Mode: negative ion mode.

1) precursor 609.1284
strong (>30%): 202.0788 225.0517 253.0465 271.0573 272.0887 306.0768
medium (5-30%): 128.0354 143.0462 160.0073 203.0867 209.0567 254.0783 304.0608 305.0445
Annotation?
Not annotated. The spectrum may be mixed. Elutes at 336 s. Collision energy 30.

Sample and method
Acquired on: Thermo Orbitrap Exploris 120
Run type: pooled QC
Sample metadata: chromatography: HILIC; ACQUITY UPLC BEH Amide (150 x 2.1 mm, 1.7 μm); material: Tumor cells
Study: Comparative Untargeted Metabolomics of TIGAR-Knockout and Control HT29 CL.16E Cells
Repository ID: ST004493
